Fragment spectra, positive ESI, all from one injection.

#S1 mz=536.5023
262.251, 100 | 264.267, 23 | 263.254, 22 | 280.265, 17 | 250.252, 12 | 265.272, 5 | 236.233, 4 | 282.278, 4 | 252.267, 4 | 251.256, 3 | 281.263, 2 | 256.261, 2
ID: A weak lead: Cer 34:2;O2, C34H65NO3, [M+H]+. Retention time: 543 s.
Assigned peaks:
250.252 C17H32N+
262.251 C18H32N+
264.267 C18H34N+
280.265 C18H34NO+

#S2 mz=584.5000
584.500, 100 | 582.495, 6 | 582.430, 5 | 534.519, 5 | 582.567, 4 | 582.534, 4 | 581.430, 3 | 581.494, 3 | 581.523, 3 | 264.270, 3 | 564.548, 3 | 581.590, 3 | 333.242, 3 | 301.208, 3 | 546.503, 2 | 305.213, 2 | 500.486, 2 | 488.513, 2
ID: Ion formula probably C38H66NO3+. A better scan would help confirm this. Retention time: 548 s.

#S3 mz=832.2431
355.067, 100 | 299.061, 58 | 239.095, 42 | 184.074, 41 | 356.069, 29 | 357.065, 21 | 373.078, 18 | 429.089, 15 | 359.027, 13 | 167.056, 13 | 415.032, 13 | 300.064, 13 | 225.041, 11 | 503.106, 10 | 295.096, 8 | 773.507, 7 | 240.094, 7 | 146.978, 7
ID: Reads as siloxane background ion. Retention time: 551 s.

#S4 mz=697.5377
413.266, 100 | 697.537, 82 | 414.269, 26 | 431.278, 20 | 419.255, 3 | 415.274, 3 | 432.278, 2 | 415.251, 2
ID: Tentatively CCCCCCCCCCCCCCCCCC(=O)OC1CCC2(C)C(C1)CC(O)C1C2CC(O)C2(C)C(C(C)CCC(=O)O)CCC12 or a related isomer (C42H74O6, [M+Na]+). Retention time: 554 s.
Possible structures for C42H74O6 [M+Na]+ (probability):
CCCCCCCCCCCCCCCCCC(=O)OC1CCC2(C)C(C1)CC(O)C1C2CC(O)C2(C)C(C(C)CCC(=O)O)CCC12 56%
other 44%
Assigned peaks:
413.266 C24H38NaO4+
697.537 C42H74NaO6+ (precursor)

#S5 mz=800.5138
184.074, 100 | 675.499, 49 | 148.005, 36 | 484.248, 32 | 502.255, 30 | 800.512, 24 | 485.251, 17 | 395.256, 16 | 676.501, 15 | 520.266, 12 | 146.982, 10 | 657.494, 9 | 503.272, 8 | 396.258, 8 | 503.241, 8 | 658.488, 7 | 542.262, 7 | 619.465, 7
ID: Ion formula probably C44H76NNaO8P+. Class: Glycerophospholipids. This ion alone may not settle the call. Retention time: 568 s.
Assigned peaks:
146.982 C2H5NaO4P+
542.262 C28H42NNaO6P+
800.512 C44H76NNaO8P+ (precursor)

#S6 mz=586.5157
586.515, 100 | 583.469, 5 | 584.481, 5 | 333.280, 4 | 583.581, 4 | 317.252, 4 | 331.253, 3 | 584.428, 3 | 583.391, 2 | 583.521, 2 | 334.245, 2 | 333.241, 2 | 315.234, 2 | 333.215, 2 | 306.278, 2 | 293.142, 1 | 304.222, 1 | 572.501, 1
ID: Ion formula C36H69NNaO3+; adduct and structure open. This ion alone may not settle the call. Retention time: 569 s.

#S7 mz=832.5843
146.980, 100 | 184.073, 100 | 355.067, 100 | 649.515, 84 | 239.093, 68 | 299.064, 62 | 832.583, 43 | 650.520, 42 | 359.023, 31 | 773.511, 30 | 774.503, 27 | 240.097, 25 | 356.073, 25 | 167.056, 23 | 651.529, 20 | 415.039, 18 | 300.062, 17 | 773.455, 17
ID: Ion formula probably C48H83NO8P+. Retention time: 571 s.
Assigned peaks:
773.511 C45H74O8P+ (loss of C3H9N)
774.503 C44H73NO8P+ (loss of C4H10)
832.583 C48H83NO8P+ (precursor)

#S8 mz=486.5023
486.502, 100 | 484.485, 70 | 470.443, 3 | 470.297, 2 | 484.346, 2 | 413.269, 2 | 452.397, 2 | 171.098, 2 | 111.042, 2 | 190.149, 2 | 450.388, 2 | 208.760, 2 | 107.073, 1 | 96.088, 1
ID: Formula candidates: C34H64N+ (score 0.49, explains 42%). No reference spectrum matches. Retention time: 571 s.

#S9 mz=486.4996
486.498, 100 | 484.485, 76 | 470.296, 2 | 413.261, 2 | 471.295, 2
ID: Formula candidates: C34H64N+ (score 0.37, explains 40%). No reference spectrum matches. Retention time: 578 s.

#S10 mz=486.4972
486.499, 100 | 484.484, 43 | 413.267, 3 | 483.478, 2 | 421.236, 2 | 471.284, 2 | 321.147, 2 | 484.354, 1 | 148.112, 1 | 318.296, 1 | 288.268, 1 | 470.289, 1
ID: Formula candidates: C34H64N+ (score 0.10, explains 47%). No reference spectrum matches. Retention time: 579 s.

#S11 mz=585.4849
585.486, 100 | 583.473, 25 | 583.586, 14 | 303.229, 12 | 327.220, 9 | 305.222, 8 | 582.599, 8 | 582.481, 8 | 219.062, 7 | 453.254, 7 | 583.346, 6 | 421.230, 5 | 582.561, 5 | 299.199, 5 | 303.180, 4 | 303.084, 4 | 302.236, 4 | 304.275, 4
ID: Ion formula probably C38H65O4+. This ion alone may not settle the call. Retention time: 589 s.

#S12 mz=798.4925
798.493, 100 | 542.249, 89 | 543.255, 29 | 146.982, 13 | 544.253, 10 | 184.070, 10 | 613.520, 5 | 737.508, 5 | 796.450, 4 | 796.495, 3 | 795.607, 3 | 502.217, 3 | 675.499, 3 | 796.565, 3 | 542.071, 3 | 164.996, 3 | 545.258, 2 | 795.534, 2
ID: Ion formula probably C44H74NNaO8P+. This ion alone may not settle the call. Retention time: 597 s.

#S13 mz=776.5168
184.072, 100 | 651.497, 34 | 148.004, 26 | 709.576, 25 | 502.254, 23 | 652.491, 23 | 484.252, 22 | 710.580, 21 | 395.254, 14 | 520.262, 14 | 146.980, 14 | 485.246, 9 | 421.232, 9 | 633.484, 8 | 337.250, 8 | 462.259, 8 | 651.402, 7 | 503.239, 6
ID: Likely formula C44H76NO9P ([M+H-H2O]+, ion C44H75NO8P+). Retention time: 599 s.
Assigned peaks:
184.072 C5H15NO4P+
462.259 C22H41NO7P+
502.254 C24H41NO8P+
651.402 C36H60O8P+ (loss of C8H15N)

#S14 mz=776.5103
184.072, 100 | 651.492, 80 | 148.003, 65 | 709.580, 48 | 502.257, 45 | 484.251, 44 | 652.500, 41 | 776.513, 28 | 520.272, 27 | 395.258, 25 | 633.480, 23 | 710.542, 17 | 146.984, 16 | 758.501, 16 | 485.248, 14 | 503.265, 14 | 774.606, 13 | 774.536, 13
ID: Ion formula probably C44H75NO8P+. A better scan would help confirm this. Retention time: 607 s.
Assigned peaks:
146.984 C4H4O4P+
184.072 C5H15NO4P+
502.257 C24H41NO8P+
652.500 C38H71NO5P+ (loss of C6H4O3)
776.513 C44H75NO8P+ (precursor)

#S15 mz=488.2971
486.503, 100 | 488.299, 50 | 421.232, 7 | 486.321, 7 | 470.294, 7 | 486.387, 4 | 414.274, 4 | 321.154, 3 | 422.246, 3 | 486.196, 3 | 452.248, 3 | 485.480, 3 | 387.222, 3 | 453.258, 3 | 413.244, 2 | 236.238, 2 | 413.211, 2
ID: Ion formula probably C26H43NNaO6+. Much of the strong signal is not assigned to this ion. Retention time: 607 s.

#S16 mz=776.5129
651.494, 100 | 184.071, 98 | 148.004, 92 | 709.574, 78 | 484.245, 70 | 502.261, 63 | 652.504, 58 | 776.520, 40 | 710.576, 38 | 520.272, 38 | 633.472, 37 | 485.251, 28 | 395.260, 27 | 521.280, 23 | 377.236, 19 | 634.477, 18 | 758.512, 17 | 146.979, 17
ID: Ion formula probably C44H75NO8P+. A better scan would help confirm this. Retention time: 609 s.
Assigned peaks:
184.071 C5H15NO4P+
484.245 C24H39NO7P+
652.504 C38H71NO5P+ (loss of C6H4O3)
758.512 C44H73NO7P+ (loss of H2O)
776.520 C44H75NO8P+ (precursor)

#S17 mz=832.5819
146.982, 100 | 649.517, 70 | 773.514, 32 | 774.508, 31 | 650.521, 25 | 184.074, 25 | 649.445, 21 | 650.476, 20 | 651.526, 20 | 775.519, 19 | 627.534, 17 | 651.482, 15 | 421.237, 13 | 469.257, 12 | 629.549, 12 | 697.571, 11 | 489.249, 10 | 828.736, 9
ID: Ion formula probably C46H84NNaO8P+. Retention time: 612 s.
Assigned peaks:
146.982 C2H5NaO4P+
773.514 C43H75NaO8P+ (loss of C3H9N)
774.508 C42H74NNaO8P+ (loss of C4H10)
775.519 C43H77NaO8P+ (loss of C3H7N)

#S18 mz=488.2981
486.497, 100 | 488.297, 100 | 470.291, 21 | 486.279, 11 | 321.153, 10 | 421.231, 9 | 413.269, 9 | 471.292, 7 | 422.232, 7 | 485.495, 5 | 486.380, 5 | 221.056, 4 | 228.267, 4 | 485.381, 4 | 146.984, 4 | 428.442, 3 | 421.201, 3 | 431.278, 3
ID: Ion formula probably C26H43NNaO6+. Retention time: 626 s.

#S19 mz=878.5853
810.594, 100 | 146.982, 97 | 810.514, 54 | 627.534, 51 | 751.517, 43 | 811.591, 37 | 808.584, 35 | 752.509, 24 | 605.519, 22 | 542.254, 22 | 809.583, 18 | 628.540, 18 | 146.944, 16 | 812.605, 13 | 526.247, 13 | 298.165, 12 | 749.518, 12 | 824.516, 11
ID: Ion formula probably C47H86NNaO10P+. This ion alone may not settle the call. Retention time: 632 s.
Assigned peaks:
146.944 CHNaO5P+
526.247 C24H42NNaO8P+
542.254 C26H41NO9P+

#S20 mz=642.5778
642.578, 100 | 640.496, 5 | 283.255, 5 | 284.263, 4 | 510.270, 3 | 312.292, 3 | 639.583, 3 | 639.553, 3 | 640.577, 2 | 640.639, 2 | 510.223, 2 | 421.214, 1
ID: Ion formula probably C42H76NO3+. A better scan would help confirm this. Retention time: 636 s.

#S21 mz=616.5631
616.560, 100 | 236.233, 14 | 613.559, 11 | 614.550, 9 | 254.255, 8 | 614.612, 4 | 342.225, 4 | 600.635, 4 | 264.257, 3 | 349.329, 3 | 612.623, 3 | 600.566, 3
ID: Ion formula probably C40H74NO3+. A better scan would help confirm this. Retention time: 637 s.

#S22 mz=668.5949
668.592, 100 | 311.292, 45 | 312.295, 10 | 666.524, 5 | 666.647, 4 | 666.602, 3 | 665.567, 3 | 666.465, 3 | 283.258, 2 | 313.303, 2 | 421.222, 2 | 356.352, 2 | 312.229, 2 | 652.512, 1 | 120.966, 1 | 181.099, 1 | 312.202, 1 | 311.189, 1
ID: Reads as inorganic or metal-containing ion. A better scan would help confirm this. Retention time: 641 s.

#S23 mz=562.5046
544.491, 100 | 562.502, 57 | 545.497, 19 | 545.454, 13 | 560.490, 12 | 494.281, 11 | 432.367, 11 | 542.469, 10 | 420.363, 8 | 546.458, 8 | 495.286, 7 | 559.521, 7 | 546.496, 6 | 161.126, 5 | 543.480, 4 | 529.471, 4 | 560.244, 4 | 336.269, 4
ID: Losses from the precursor: H2O to 544.491. Formula candidates: C32H68NO6+ (score 0.63, explains 50%). If right, neutral C32H67NO6, [M+H]+. Assuming C32H68NO6+: peaks explained: 544.491 C32H66NO5+, 432.367 C24H50NO5+, 420.363 C23H50NO5+. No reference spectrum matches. Retention time: 642 s.

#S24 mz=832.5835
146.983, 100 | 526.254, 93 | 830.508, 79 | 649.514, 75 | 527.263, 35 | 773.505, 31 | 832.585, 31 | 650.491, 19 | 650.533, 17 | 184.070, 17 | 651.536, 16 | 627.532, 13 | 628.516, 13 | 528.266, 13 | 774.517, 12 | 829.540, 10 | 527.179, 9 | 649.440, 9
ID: Likely formula C48H82NO8P ([M+H]+, ion C48H83NO8P+). Class: Glycerophospholipids. Retention time: 643 s.
Assigned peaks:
146.983 C4H4O4P+
526.254 C26H41NO8P+
627.532 C41H71O4+
773.505 C45H74O8P+ (loss of C3H9N)
832.585 C48H83NO8P+ (precursor)

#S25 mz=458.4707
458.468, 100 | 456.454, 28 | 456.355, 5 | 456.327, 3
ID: Ion formula probably C32H60N+. Retention time: 647 s.

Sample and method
Source given for the study: animalia
MS platform: maXis
Preparation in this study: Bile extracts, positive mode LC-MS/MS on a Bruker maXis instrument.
Material: bile
Method: positive mode LC-MS/MS, maXis
Title: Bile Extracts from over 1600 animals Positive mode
